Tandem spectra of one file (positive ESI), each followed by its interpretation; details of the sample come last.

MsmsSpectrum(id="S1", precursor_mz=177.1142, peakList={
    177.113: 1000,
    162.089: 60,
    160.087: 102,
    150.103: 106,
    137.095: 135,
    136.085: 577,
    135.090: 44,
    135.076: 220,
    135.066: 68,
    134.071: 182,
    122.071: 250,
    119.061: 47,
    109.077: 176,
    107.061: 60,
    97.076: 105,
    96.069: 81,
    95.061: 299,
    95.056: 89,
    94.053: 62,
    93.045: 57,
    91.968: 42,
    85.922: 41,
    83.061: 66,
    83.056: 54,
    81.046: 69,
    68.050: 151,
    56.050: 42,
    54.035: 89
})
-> The ion is C9H13N4+. Elutes at 7.9 min.
Assigned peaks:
54.035 C3H4N+
56.050 C3H6N+
68.050 C4H6N+
81.046 C4H5N2+
83.061 C4H7N2+
93.045 C5H5N2+
94.053 C5H6N2+•
95.061 C5H7N2+
97.076 C5H9N2+
107.061 C6H7N2+
109.077 C6H9N2+
119.061 C7H7N2+
122.071 C6H8N3+
134.071 C7H8N3+
135.066 C6H7N4+
137.095 C7H11N3+•
150.103 C8H12N3+
160.087 C9H10N3+
177.113 C9H13N4+ precursor

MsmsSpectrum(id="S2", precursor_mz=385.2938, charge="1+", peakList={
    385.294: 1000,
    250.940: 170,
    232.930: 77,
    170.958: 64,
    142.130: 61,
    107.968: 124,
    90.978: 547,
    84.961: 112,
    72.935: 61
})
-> The ion is C20H42NaO5+. Another ion of the same compound would help confirm this. Elutes at 8.4 min.

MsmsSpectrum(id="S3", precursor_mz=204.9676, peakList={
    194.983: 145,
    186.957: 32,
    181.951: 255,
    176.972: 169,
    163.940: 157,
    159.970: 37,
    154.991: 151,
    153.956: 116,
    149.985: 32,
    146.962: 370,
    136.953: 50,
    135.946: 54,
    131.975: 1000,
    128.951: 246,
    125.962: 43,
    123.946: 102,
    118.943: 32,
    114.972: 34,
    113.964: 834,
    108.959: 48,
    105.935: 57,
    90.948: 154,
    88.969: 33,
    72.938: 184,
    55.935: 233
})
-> Likely inorganic or metal-containing ion. Elutes at 8.5 min.

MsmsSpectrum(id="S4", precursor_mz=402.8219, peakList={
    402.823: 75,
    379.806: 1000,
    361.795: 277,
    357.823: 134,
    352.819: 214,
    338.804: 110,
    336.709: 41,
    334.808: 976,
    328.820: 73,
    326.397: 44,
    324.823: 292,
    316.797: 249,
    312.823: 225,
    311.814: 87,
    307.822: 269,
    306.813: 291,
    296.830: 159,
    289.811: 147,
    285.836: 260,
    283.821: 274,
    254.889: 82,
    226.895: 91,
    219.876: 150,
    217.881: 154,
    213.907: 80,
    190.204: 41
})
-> Likely inorganic or metal-containing ion. Elutes at 8.5 min.

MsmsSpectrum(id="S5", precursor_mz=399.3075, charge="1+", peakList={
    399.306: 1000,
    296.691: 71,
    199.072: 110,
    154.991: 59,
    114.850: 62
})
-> The ion is C21H44NaO5+. Another ion of the same compound would help confirm this. Elutes at 7.1 min.

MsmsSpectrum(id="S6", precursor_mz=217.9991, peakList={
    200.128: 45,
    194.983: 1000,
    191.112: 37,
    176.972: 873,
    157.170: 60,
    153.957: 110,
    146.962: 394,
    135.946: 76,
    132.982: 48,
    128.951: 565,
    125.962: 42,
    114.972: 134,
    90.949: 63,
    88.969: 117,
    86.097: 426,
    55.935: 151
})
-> Likely inorganic or metal-containing ion. Elutes at 8.5 min.

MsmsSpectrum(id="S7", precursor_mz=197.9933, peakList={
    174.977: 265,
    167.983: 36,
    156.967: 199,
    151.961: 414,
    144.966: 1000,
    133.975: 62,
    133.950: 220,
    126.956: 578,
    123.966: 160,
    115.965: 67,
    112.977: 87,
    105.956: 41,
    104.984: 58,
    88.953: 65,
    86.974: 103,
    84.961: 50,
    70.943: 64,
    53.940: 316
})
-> Likely inorganic or metal-containing ion. Elutes at 8.5 min.

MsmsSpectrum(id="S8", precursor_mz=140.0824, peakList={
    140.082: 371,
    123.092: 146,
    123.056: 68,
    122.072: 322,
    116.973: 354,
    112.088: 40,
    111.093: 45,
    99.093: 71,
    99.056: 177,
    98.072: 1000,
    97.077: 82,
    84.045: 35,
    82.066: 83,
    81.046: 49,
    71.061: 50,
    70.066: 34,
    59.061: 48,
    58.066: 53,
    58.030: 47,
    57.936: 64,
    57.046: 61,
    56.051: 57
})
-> Likely formula C6H9N3O ([M+H]+, ion C6H10N3O+). Elutes at 8.3 min.
Assigned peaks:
56.051 C3H6N+
57.046 C2H5N2+
58.066 C3H8N+
59.061 C2H7N2+
71.061 C3H7N2+
81.046 C4H5N2+
82.066 C5H8N+
97.077 C5H9N2+
98.072 C4H8N3+
99.056 C4H7N2O+
112.088 C5H10N3+
122.072 C6H8N3+
123.056 C6H7N2O+
140.082 C6H10N3O+ precursor

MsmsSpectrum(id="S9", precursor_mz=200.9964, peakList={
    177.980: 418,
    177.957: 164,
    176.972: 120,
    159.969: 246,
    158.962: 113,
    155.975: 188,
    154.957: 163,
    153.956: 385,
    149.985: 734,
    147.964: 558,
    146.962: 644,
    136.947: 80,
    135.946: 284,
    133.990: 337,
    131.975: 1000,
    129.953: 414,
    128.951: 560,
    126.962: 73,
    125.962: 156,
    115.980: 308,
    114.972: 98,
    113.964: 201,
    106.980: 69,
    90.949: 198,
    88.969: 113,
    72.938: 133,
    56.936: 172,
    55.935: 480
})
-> Likely inorganic or metal-containing ion. Elutes at 8.5 min.

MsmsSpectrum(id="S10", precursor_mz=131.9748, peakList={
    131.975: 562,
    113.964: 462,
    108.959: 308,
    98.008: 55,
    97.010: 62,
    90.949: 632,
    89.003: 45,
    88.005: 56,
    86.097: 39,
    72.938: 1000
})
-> Reads as iron adduct ion (FeC2H6NO2+). Elutes at 8.7 min.

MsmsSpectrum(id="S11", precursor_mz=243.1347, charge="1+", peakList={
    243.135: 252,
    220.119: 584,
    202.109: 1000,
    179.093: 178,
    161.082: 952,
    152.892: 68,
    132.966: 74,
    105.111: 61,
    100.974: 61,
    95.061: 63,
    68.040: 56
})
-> Ion formula probably C12H15N6+. Another ion of the same compound would help confirm this. Elutes at 7.9 min.
Assigned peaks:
95.061 C5H7N2+
161.082 C8H9N4+
202.109 C10H12N5+
243.135 C12H15N6+ precursor

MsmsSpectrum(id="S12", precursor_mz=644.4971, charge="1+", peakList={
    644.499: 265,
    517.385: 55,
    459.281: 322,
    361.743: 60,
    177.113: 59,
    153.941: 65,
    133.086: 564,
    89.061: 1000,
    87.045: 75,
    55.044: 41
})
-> Likely formula C32H66O11 ([M+NH4]+, ion C32H70NO11+). Likely class: Organooxygen compounds. Elutes at 8.4 min.
Chance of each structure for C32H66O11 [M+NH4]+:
CCCCCCCCCCCCOCCOCCOCCOCCOCCOCCOCCOCCOCCOCCO 0.37
CC(C)CC(C)CC(CC(C)C)OCCOCCOCCOCCOCCOCCOCCOCCOCCOCCO 0.06
CCCCCCCCCCC(C)OCCOCCOCCOCCOCCOCCOCCOCCOCCOCCO (in silico) 0.04
none of these 0.53
Assigned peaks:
87.045 C4H7O2+
89.061 C4H9O2+
133.086 C6H13O3+
177.113 C8H17O4+
459.281 C20H43O11+
644.499 C32H70NO11+ precursor

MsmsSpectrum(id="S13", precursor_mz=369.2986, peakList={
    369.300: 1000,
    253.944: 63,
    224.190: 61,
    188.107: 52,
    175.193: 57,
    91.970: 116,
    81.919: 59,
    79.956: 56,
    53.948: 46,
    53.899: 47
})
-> The ion is C20H42NaO4+. Another ion of the same compound would help confirm this. Elutes at 5.9 min.

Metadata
Sample origin: Solanum tuberosum
MS platform: Orbitrap
Study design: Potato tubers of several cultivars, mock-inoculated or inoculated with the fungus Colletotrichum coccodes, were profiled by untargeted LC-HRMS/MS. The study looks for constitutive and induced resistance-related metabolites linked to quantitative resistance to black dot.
Extract: methanol with 1% acetic acid
Material: tuber skin (periderm)
